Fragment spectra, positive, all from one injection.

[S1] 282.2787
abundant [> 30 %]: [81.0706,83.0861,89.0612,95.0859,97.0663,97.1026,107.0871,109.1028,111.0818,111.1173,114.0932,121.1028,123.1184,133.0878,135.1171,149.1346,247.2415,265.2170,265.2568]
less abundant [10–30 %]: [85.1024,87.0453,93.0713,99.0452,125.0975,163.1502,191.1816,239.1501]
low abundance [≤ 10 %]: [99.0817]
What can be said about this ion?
Neutral losses: H2O + NH3 to 247.2415. Fragments with one fitting formula: 111.1173 C8H15+, 95.0859 C7H11+, 83.0861 C6H11+, 81.0706 C6H9+. Retention 5.3 min.

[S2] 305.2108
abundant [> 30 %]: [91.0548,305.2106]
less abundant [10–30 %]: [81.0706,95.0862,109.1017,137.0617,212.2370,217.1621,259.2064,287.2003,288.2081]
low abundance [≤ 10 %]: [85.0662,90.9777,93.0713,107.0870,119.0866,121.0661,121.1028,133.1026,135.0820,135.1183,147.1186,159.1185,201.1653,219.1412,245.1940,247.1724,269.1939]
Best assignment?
Ion formula C19H29O3+; adduct and structure open. Retention 5.3 min.

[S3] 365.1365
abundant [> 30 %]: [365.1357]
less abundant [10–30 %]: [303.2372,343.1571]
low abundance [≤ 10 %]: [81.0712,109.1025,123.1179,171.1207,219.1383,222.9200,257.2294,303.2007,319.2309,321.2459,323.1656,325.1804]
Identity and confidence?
Tentative composition C20H22NaO5+. This scan alone may not settle the call. Retention 5.3 min.

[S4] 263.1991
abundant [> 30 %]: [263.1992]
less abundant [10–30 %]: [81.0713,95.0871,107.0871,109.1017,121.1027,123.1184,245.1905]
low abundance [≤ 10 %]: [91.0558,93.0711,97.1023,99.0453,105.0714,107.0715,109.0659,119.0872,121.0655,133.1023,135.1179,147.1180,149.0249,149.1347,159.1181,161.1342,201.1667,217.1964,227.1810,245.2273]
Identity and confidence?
Neutral losses: H2O to 245.1905. Fragments with one fitting formula: 109.1017 C8H13+. Retention 5.3 min.

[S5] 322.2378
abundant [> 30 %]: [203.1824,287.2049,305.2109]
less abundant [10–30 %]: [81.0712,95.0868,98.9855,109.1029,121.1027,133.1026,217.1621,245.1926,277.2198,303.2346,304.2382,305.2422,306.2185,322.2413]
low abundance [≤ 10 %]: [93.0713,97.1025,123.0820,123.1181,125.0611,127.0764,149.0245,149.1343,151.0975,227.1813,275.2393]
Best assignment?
Ion formula C19H32NO3+; adduct and structure open. Another ion of the same compound would help confirm this. Retention 5.3 min.

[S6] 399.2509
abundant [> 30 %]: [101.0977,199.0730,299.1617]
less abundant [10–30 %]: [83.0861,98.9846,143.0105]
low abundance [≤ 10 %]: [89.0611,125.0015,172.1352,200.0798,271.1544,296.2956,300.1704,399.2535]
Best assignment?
[M+H]+ of C18H39O7P, probably Tri(butoxyethyl)phosphate, CCCCOCCOP(=O)(OCCOCCCC)OCCOCCCC. Likely class: Organic phosphoric acids and derivatives. Retention 5.3 min.
Peaks: 83.0861 = C6H11+; 98.9846 = H4O4P+; 143.0105 = C2H8O5P+; 199.0730 = C6H16O5P+; 299.1617 = C12H28O6P+ from *OP(=O)(OCCOCCCC)OCCOCCCC; 399.2535 = C18H40O7P+ (precursor)
Candidates for C18H39O7P [M+H]+, with the chance of each: Tri(butoxyethyl)phosphate, CCCCOCCOP(=O)(OCCOCCCC)OCCOCCCC, p=88%; something else, p=12%

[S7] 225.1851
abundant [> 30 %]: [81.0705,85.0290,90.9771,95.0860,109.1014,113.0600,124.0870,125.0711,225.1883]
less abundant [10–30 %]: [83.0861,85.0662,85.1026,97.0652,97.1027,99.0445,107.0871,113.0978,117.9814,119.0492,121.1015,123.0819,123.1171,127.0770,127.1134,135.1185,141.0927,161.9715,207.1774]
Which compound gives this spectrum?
Fragments with one fitting formula: 123.1171 C9H15+, 121.1015 C9H13+, 113.0600 C6H9O2+, 109.1014 C8H13+, 99.0445 C5H7O2+, 97.0652 C6H9O+, 95.0860 C7H11+, 85.0290 C4H5O2+, 83.0861 C6H11+, 81.0705 C6H9+. Retention 5.3 min.

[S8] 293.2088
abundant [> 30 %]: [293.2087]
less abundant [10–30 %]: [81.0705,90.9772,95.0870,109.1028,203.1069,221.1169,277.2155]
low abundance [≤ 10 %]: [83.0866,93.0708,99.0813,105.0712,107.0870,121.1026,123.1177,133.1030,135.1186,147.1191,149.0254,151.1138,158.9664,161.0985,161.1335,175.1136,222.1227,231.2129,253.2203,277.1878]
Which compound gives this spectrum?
Tentative composition C16H30NaO3+. Another ion of the same compound would help confirm this. Retention 5.3 min.

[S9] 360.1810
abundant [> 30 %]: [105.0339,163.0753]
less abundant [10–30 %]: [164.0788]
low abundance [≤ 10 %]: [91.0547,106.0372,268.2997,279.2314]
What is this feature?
[M+NH4]+ of C20H22O5; best candidate, uncertain: Di(propylene glycol) dibenzoate, CC(COCC(C)OC(=O)c1ccccc1)OC(=O)c1ccccc1. Likely class: Benzene and substituted derivatives. Retention 5.3 min.
Peaks: 91.0547 = C7H7+; 105.0339 = C7H5O+; 163.0753 = C10H11O2+
Candidates for C20H22O5 [M+NH4]+, with the chance of each: Di(propylene glycol) dibenzoate, CC(COCC(C)OC(=O)c1ccccc1)OC(=O)c1ccccc1, p=62%; 2-(2-benzoyloxypropoxy)propyl benzoate, CC(COC(=O)c1ccccc1)OCC(C)OC(=O)c1ccccc1, p=14%; 2-(1-benzoyloxypropan-2-yloxy)propyl benzoate, CC(COC(=O)c1ccccc1)OC(C)COC(=O)c1ccccc1, p=6%; 3-(3-benzoyloxypropoxy)propyl benzoate, O=C(OCCCOCCCOC(=O)c1ccccc1)c1ccccc1, p=4%; something else, p=14%

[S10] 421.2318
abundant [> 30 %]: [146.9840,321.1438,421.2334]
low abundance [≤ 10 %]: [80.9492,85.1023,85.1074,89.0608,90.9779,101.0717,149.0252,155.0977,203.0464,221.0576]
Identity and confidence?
[M+Na]+ of C18H39O7P, probably Tri(butoxyethyl)phosphate, CCCCOCCOP(=O)(OCCOCCCC)OCCOCCCC. Likely class: Organic phosphoric acids and derivatives. This scan alone may not settle the call. Retention 5.3 min.
Peaks: 85.1023 = C6H13+; 89.0608 = C4H9O2+; 146.9840 = C4H4O4P+; 321.1438 = C12H27NaO6P+; 421.2334 = C18H39NaO7P+ (precursor)
Candidates for C18H39O7P [M+Na]+, with the chance of each: Tri(butoxyethyl)phosphate, CCCCOCCOP(=O)(OCCOCCCC)OCCOCCCC, p=71%; tris[2-(2-methylpropoxy)ethyl] phosphate, CC(C)COCCOP(=O)(OCCOCC(C)C)OCCOCC(C)C, p=5%; tris(6-hydroxyhexyl) phosphate, O=P(OCCCCCCO)(OCCCCCCO)OCCCCCCO, p=5%; something else, p=19%

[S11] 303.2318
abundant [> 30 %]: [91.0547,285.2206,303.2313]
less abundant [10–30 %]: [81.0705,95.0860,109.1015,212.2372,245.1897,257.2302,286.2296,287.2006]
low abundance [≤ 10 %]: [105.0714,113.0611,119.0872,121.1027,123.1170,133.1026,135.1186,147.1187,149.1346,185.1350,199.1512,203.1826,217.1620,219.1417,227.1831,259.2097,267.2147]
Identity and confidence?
Ion formula C20H31O2+; adduct and structure open. Retention 5.3 min.

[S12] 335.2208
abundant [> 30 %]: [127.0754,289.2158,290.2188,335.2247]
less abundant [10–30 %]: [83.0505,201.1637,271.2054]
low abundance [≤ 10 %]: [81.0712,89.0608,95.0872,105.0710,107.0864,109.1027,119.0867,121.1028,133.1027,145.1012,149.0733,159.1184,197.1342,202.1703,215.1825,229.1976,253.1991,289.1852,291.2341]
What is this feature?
Tentative composition C20H31O4+. Another ion of the same compound would help confirm this. Retention 5.3 min.

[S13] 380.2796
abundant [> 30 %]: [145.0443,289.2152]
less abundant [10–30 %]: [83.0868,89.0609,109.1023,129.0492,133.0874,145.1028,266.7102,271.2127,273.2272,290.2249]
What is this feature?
Ion formula C22H38NO4+; adduct and structure open. This scan alone may not settle the call. Retention 5.4 min.

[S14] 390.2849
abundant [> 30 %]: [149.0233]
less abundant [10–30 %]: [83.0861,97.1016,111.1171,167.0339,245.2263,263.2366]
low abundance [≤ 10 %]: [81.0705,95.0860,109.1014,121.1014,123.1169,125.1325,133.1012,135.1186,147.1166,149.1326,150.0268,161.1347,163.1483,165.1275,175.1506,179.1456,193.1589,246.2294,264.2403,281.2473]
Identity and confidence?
Fragments with one fitting formula: 111.1171 C8H15+, 109.1014 C8H13+, 97.1016 C7H13+, 95.0860 C7H11+, 83.0861 C6H11+, 81.0705 C6H9+. Retention 5.4 min.

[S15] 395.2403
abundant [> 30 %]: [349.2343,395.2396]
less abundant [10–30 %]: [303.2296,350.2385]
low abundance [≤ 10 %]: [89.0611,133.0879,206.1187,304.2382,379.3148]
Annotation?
Tentative composition C20H36NaO6+. Another ion of the same compound would help confirm this. Retention 5.4 min.

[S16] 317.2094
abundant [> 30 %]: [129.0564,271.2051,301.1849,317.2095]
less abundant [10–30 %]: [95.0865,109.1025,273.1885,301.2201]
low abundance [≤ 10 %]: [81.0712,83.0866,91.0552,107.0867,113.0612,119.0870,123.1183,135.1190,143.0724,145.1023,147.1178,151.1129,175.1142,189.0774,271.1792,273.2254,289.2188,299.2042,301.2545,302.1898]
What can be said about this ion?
Tentative composition C18H30NaO3+. This scan alone may not settle the call. Retention 5.4 min.

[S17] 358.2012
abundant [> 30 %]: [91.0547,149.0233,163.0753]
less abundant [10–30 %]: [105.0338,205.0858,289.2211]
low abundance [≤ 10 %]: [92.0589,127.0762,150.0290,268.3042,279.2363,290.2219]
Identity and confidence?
Tentative composition C21H28NO4+. Retention 5.4 min.
Peaks: 91.0547 = C7H7+; 105.0338 = C7H5O+; 149.0233 = C8H5O3+; 163.0753 = C10H11O2+; 205.0858 = C12H13O3+

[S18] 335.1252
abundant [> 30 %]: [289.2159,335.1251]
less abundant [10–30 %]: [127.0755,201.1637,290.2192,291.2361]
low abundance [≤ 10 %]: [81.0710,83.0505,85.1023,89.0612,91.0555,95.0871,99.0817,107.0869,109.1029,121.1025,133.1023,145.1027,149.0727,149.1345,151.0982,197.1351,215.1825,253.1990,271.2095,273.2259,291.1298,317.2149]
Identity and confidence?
Ion formula C19H20NaO4+; adduct and structure open. Another ion of the same compound would help confirm this. Retention 5.4 min.

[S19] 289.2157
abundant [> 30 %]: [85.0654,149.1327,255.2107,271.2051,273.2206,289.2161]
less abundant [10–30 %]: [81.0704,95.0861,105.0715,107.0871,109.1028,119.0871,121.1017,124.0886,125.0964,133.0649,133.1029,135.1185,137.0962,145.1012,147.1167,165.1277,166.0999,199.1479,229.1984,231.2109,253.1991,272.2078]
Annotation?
Ion formula C19H29O2+; adduct and structure open. Retention 5.4 min.

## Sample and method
Listed for the study as a whole: Homo sapiens, environmental samples
MS platform: Orbitrap (Q-Exactive)
Preparation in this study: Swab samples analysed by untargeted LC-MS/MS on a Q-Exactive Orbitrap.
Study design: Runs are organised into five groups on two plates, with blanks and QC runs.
Material: swab
Accession: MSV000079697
